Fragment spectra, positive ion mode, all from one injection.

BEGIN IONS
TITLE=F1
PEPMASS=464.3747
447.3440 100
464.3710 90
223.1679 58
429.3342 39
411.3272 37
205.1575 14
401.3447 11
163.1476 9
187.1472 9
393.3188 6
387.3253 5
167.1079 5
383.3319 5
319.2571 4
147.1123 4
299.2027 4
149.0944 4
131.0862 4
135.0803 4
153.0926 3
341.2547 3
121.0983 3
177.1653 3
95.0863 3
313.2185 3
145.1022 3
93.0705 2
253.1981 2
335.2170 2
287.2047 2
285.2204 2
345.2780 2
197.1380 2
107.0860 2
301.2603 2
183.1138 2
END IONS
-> Likely formula C28H46O4 ([M+NH4]+, ion C28H50NO4+). (p = 0.77). It comes off at 110 s.
Peak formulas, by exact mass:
- 464.3710 C28H50NO4+ (precursor)
- 447.3440 C28H47O4+
- 429.3342 C28H45O3+
- 411.3272 C28H43O2+
- 387.3253 C26H43O2+
- 383.3319 C27H43O+
- 223.1679 C14H23O2+
- 205.1575 C14H21O+
- 187.1472 C14H19+
- 163.1476 C12H19+

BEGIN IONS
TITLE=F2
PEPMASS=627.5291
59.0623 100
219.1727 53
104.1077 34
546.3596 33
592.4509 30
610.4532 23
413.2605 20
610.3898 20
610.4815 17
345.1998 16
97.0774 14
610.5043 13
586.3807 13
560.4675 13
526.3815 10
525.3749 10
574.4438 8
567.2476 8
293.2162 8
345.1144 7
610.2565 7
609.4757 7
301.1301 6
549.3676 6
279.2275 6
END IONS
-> Neutral losses: NH3 to 610.5043. Low-mass fragments fit 104.1077 C5H14NO+. It comes off at 142 s.

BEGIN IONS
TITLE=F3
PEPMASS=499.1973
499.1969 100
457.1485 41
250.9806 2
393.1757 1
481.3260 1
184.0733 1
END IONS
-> Best ion formula, uncertain: C22H38NaO7P2+. Another ion of the same compound would help confirm this. (p = 0.73). It comes off at 103 s.
Peak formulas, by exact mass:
- 499.1969 C22H38NaO7P2+ (precursor)
- 457.1485 C19H32NaO7P2+

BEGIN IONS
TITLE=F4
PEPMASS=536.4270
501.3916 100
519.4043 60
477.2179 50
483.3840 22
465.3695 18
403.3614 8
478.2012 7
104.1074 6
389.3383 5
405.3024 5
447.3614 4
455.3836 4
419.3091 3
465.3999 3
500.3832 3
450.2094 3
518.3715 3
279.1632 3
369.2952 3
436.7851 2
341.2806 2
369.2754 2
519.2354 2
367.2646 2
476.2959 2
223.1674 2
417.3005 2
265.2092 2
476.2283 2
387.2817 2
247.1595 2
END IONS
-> Best ion formula, uncertain: C32H58NO5+. A better scan would help confirm this. (p = 0.54). It comes off at 90 s.
Peak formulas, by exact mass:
- 519.4043 C32H55O5+
- 501.3916 C32H53O4+
- 483.3840 C32H51O3+
- 465.3695 C32H49O2+
- 447.3614 C32H47O+
- 405.3024 C25H41O4+
- 389.3383 C26H45O2+

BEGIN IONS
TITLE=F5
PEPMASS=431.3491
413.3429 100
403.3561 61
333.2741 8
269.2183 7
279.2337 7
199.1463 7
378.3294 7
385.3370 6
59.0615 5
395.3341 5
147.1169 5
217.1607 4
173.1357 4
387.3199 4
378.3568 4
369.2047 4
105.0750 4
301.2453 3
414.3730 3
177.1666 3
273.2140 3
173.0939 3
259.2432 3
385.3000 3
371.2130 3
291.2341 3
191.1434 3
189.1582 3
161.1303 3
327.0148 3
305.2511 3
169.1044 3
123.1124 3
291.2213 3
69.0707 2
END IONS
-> Best ion formula, uncertain: C28H47O3+. Possibly formed in the source. (p = 0.63). It comes off at 118 s.
Peak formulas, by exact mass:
- 413.3429 C28H45O2+
- 403.3561 C27H47O2+
- 147.1169 C11H15+

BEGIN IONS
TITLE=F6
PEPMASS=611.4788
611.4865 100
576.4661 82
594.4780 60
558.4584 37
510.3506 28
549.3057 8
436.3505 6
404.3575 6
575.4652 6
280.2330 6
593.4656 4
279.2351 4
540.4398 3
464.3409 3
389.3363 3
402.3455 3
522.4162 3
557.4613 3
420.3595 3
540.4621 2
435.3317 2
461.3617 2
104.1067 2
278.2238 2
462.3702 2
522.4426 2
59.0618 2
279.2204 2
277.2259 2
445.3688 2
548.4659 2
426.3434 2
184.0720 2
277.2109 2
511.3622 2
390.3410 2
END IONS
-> Best ion formula, uncertain: C31H67N2O9+. Another ion of the same compound would help confirm this. (p = 0.60). It comes off at 119 s.
Peak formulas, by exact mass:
- 611.4865 C31H67N2O9+ (precursor)
- 575.4652 C31H63N2O7+

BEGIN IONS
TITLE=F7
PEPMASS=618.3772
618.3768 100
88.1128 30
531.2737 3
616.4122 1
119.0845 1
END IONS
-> Low-mass fragments fit 88.1128 C5H14N+. Tentative formulas, best first: C38H52NO6+ 0.13. It comes off at 121 s.

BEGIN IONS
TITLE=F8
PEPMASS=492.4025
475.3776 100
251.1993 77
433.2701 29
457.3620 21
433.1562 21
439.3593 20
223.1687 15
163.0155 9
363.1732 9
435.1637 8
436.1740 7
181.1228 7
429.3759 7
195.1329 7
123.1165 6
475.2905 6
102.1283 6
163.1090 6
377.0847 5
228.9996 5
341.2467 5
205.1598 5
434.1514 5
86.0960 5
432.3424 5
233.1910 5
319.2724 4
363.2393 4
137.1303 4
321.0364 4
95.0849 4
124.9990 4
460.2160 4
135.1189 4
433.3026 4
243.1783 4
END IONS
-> Best ion formula, uncertain: C30H54NO4+. The call may need more than this one scan. (p = 0.57). It comes off at 126 s.
Peak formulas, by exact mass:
- 475.3776 C30H51O4+
- 439.3593 C30H47O2+
- 251.1993 C16H27O2+
- 233.1910 C16H25O+
- 223.1687 C14H23O2+
- 205.1598 C14H21O+
- 181.1228 C11H17O2+
- 123.1165 C9H15+
- 95.0849 C7H11+

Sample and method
Species named by the depositors: Homo sapiens
Neuropathy: no neuropathy
Method: reversed-phase LC-MS QTOF positive mode
Clinical group: Diabetic
Title: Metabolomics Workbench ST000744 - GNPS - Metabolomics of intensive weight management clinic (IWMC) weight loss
